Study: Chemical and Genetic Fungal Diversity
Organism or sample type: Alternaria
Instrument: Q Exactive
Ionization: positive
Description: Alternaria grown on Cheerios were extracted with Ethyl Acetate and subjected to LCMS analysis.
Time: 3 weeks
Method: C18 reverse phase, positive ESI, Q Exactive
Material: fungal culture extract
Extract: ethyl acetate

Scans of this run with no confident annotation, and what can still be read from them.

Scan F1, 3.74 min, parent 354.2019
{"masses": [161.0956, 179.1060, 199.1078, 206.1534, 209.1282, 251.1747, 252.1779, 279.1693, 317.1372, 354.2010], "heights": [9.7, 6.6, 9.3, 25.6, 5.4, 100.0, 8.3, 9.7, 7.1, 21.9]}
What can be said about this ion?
Formula candidates: C17H28N3O5+ (87% of fragment height).

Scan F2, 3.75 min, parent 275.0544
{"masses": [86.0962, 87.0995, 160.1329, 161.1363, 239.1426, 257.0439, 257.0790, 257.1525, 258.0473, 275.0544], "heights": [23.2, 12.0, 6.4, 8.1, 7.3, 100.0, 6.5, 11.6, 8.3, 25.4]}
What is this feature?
Neutral losses: H2O to 257.0439. Formula candidates: C12H13ClN2NaO2+ (43% of fragment height).

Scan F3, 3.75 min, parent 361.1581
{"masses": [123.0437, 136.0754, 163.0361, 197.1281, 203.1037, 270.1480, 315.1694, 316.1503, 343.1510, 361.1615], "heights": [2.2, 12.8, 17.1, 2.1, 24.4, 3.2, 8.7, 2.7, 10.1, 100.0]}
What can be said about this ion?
Best ion formula, uncertain: C18H26NaO6+. Estimated probability 0.74.

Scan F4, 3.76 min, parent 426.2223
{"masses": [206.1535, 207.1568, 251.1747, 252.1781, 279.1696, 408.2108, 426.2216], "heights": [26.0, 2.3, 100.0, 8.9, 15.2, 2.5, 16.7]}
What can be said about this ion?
Best ion formula, uncertain: C20H32N3O7+. A better scan would help confirm this. Estimated probability 0.72.

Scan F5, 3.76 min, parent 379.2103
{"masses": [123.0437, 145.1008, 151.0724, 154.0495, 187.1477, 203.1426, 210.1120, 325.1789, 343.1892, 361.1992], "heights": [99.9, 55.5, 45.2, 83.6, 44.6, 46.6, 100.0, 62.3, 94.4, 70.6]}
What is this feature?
Neutral losses: H2O to 361.1992, 2 H2O to 343.1892, 3 H2O to 325.1789. Ion C21H31O6+, likely [M+H]+ of C21H30O6; structure open. Estimated probability 0.84.

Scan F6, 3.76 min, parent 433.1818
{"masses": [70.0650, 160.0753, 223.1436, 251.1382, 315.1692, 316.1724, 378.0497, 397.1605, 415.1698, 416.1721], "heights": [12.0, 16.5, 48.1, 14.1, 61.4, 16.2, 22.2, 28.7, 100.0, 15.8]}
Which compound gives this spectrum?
Neutral losses: 2 H2O to 397.1605. Small ions: 70.0650 C4H8N+.

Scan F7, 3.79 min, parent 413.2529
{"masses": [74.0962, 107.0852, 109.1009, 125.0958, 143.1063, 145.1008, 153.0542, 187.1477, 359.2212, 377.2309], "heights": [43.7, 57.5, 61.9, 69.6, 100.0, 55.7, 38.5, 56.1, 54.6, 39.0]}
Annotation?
Neutral losses: 2 H2O to 377.2309, 3 H2O to 359.2212. Small ions: 153.0542 C8H9O3+, 145.1008 C11H13+, 143.1063 C8H15O2+, 125.0958 C8H13O+, 109.1009 C8H13+, 107.0852 C8H11+, 74.0962 C4H12N+. Formula candidates: C23H33N4O3+ (91% of fragment height).

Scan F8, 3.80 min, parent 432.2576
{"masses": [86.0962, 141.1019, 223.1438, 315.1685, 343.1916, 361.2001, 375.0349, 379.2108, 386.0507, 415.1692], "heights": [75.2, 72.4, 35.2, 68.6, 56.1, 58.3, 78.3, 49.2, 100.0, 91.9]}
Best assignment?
Best ion formula, uncertain: C21H38NO8+.

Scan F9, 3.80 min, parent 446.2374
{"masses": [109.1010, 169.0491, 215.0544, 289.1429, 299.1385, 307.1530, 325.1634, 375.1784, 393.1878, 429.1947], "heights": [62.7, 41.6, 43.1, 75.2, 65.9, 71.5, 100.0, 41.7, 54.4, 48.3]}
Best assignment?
Best ion formula, uncertain: C21H36NO9+. A better scan would help confirm this. Estimated probability 0.79.

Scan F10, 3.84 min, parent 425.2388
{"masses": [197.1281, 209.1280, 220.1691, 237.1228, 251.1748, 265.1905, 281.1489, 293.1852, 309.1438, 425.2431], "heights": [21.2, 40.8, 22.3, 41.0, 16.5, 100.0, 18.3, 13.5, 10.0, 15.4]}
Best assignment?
Ion C20H33N4O6+, likely [M+H]+ of C20H32N4O6; structure open. Estimated probability 0.75.

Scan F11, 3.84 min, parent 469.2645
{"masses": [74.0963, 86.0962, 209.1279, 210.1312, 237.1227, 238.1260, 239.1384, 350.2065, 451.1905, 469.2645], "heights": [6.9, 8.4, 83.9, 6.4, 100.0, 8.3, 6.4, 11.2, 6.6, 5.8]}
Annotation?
Best ion formula, uncertain: C22H37N4O7+. Estimated probability 0.81.
Structure candidates for C22H36N4O7 [M+H]+, most likely first: COC(=O)CCC1CC(C(=O)NCCN(CCC(=O)OC)CCC(=O)OC)N2CCCN=C12: 0.08; CC=C1NC(=O)C(CC(C)C)NC(=O)C(CO)NC(=O)C(C)OC(=O)C(CC(C)C)NC1=O (in silico): 0.04; none of these: 0.88

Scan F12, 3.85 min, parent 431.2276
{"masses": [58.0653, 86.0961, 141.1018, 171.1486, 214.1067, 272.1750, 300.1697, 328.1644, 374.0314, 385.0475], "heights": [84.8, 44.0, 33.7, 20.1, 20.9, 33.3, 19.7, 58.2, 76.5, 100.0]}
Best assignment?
Ion C22H31N4O5+, likely [M+H]+ of C22H30N4O5; structure open. Likely class: Carboxylic acids and derivatives. Estimated probability 0.94.
Structure candidates for C22H30N4O5 [M+H]+, most likely first: CC(C)CC1NC(=O)C(C)N(C)C(=O)CNC(=O)C(=Cc2ccc(O)cc2)N(C)C1=O (in silico): 0.13; none of these: 0.87

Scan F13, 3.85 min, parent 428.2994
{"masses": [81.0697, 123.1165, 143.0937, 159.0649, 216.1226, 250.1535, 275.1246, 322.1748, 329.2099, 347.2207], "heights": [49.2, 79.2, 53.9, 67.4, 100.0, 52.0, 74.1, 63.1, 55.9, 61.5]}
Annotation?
Best ion formula, uncertain: C23H42NO6+. Estimated probability 0.80.

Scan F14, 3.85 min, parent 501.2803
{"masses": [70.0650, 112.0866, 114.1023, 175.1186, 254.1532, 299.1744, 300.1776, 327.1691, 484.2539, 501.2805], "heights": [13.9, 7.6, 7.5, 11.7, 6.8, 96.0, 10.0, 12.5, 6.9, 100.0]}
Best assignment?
Best ion formula, uncertain: C25H37N6O5+. Estimated probability 0.79.

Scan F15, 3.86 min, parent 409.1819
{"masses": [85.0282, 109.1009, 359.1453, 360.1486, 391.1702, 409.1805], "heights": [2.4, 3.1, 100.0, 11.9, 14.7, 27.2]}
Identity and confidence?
Best ion formula, uncertain: C19H30NaO8+. A better scan would help confirm this. Estimated probability 0.70.

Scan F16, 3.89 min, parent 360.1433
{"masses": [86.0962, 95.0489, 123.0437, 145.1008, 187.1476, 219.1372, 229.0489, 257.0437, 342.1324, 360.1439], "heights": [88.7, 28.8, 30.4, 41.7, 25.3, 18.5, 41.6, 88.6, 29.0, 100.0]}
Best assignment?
Neutral losses: H2O to 342.1324. Ion C19H22NO6+, likely [M+H]+ of C19H21NO6; structure open. A better scan would help confirm this. Estimated probability 0.81.

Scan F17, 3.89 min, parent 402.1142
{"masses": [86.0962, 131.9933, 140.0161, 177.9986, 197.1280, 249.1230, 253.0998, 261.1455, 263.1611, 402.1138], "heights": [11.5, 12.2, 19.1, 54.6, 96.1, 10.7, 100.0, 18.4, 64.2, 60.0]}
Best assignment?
Small ions: 86.0962 C5H12N+.

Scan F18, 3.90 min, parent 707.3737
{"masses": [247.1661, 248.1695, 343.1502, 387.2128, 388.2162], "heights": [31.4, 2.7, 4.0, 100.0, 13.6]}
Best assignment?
Formula candidates: C39H56NaO10+ (93% of fragment height).

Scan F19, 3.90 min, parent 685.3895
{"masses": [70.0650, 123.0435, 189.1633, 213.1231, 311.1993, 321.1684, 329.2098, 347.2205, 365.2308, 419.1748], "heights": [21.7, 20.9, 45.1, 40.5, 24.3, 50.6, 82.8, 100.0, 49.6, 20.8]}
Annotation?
Small ions: 123.0435 C7H7O2+, 70.0650 C4H8N+. Commonly read as 70.0650 (proline immonium), though other structures fit.

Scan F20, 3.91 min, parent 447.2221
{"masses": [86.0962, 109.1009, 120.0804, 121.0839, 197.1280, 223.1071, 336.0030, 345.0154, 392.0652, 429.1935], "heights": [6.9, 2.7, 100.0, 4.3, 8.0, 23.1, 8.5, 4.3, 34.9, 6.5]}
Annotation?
Ion C22H31N4O6+, likely [M+H]+ of C22H30N4O6; structure open. Likely class: Polypeptides. Estimated probability 0.75.

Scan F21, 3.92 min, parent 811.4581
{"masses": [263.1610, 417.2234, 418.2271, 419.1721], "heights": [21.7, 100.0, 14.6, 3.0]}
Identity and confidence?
Best ion formula, uncertain: C44H68NaO12+. Another ion of the same compound would help confirm this. Estimated probability 0.87.

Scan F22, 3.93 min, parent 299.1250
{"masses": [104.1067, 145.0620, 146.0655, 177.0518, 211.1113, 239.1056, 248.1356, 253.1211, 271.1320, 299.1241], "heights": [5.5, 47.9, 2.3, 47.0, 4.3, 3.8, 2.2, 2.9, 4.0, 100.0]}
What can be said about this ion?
Ion C16H20NaO4+, likely [M+Na]+ of C16H20O4; structure open. Estimated probability 0.79.

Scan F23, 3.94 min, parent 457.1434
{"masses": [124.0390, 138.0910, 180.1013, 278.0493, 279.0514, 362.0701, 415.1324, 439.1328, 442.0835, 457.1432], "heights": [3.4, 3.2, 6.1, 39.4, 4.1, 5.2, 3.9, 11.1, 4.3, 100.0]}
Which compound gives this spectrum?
Neutral losses: H2O to 439.1328. Small ions: 138.0910 C8H12NO+, 124.0390 C6H6NO2+. Formula candidates: C19H25N2O11+ (80% of fragment height). If right, neutral C19H24N2O11, [M+H]+.

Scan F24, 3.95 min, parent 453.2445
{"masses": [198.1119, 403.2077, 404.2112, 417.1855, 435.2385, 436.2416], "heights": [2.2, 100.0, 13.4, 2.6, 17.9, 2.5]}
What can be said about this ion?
Best ion formula, uncertain: C22H38NaO8+. Estimated probability 0.51.

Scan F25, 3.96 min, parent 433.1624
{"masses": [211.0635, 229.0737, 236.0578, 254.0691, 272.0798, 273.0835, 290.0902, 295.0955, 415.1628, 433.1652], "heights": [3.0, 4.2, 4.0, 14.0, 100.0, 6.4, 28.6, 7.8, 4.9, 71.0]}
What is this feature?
Formula candidates: C18H29N2O8S+ (78% of fragment height); C21H26ClN4O4+ (73% of fragment height).

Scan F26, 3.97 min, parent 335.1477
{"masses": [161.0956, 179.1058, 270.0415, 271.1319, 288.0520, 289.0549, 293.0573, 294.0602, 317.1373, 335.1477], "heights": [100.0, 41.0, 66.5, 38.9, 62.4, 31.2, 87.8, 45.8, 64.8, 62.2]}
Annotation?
Neutral losses: H2O to 317.1373, CH2O2 + H2O to 271.1319. Best ion formula, uncertain: C18H23O6+. Estimated probability 0.63.
Structure candidates for C18H22O6 [M+H]+, most likely first: Tetrodecamycin, C=C1OC(=O)C2=C1OC1C(O)C3(O)CCCCC3C(C)(C2=O)C1C: 0.19; none of these: 0.81

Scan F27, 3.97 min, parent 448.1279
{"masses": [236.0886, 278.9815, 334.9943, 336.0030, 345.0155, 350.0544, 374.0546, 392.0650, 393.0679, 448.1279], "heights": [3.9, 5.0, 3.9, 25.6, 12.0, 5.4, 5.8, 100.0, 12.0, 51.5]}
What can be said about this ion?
Likely metal adduct ion. Estimated probability 0.50.

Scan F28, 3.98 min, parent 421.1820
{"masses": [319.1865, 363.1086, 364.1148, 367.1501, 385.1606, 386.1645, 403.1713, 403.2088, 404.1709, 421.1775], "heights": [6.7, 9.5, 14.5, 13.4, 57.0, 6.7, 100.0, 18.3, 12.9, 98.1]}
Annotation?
Neutral losses: H2O to 403.1713, 2 H2O to 385.1606, 3 H2O to 367.1501. Formula candidates: C20H30NaO8+ (60% of fragment height). If right, neutral C20H30O8, [M+Na]+.

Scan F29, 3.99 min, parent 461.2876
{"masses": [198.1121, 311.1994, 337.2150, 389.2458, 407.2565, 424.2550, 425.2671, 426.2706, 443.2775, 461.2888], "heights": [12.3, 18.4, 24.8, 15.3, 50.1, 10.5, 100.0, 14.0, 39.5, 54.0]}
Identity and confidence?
Neutral losses: H2O to 443.2775, 2 H2O to 425.2671, 3 H2O to 407.2565. Ion C27H41O6+, likely [M+H]+ of C27H40O6; structure open. Estimated probability 0.78.

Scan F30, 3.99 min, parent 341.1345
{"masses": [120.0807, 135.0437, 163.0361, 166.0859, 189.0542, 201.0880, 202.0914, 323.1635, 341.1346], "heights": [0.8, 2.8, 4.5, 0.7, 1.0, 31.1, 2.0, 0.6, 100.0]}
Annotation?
Best ion formula, uncertain: C18H22NaO5+. Another ion of the same compound would help confirm this. Estimated probability 0.72.
